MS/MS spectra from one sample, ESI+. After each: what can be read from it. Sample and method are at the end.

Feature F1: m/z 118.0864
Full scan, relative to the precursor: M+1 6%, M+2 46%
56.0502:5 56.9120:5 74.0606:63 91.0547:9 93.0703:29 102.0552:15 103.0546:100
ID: Composition C5H12NO2+; not identified further. Some main peaks are unassigned, so the spectrum may be mixed. Eluted at 217 s. Energy setting: 35.

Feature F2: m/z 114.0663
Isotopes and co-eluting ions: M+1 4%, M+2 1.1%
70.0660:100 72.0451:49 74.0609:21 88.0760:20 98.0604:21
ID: C4H8N3O+; most likely C4H7N3O as [M+H]+. No structure assigned. Eluted at 227 s. Energy setting: 35.

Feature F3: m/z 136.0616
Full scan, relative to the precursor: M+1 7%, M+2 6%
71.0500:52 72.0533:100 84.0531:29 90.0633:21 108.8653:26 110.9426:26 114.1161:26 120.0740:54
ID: Ion formula probably C5H6N5+. A better scan would help confirm this. Some main peaks are unassigned, so the spectrum may be mixed. Eluted at 246 s. Energy setting: 35.

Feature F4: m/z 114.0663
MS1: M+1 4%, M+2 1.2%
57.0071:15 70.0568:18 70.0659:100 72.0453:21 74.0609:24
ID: Composition C4H8N3O+; not identified further. A better scan would help confirm this. Eluted at 249 s. Energy setting: 35.

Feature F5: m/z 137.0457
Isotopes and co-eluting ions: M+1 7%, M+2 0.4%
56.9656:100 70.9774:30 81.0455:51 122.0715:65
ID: Ion formula probably C5H5N4O+. Some main peaks are unassigned, so the spectrum may be mixed. Eluted at 256 s. Energy setting: 35.

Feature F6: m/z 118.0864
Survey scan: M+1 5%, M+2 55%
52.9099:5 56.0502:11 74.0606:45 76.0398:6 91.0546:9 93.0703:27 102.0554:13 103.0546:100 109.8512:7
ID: Composition C5H12NO2+; not identified further. Some main peaks are unassigned, so the spectrum may be mixed. Eluted at 262 s. Energy setting: 35.

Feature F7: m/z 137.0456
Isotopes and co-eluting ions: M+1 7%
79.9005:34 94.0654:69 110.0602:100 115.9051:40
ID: Ion formula probably C5H5N4O+. Some main peaks are unassigned, so the spectrum may be mixed. Eluted at 293 s. Energy setting: 35.

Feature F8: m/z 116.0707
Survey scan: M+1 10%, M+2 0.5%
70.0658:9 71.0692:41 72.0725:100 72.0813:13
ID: Ion formula probably C5H10NO2+. Possibly formed in the source. Some main peaks are unassigned, so the spectrum may be mixed. Eluted at 365 s. Energy setting: 35.

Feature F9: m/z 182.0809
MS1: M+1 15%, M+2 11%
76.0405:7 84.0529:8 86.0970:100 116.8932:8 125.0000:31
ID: Ion formula probably C9H12NO3+. Eluted at 394 s. Energy setting: 35.

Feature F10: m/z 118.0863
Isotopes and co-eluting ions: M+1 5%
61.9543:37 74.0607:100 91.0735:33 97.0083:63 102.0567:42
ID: Composition C5H12NO2+; not identified further. Some main peaks are unassigned, so the spectrum may be mixed. Eluted at 1050 s. Energy setting: 35.

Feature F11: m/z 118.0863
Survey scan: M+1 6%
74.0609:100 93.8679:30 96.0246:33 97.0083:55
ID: Composition C5H12NO2+; not identified further. A better scan would help confirm this. Some main peaks are unassigned, so the spectrum may be mixed. Eluted at 1074 s. Energy setting: 35.

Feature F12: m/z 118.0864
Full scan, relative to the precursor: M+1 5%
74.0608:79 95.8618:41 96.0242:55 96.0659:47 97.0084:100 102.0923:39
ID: Composition C5H12NO2+; not identified further. A better scan would help confirm this. Some main peaks are unassigned, so the spectrum may be mixed. Eluted at 1194 s. Energy setting: 35.

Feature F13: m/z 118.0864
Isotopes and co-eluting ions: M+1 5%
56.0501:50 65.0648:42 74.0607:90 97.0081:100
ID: Composition C5H12NO2+; not identified further. Some main peaks are unassigned, so the spectrum may be mixed. Eluted at 1243 s. Energy setting: 35.

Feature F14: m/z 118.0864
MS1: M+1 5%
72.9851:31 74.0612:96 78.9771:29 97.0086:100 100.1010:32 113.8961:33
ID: Ion formula probably C5H12NO2+. Some main peaks are unassigned, so the spectrum may be mixed. Eluted at 1267 s. Energy setting: 35.

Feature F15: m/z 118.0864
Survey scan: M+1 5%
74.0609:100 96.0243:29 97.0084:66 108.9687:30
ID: Composition C5H12NO2+; not identified further. A better scan would help confirm this. Some main peaks are unassigned, so the spectrum may be mixed. Eluted at 1316 s. Energy setting: 35.

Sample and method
Sample origin: Mus musculus
MS platform: Thermo Q Exactive Orbitrap
Time: embryonic day 15
Material: fetal brain
Health: diabetic pregnancy (hyperglycemic)
Genotype: Akita diabetic dam
Treatment: 13C-glucose infusion of dam for 3 hours
Dataset: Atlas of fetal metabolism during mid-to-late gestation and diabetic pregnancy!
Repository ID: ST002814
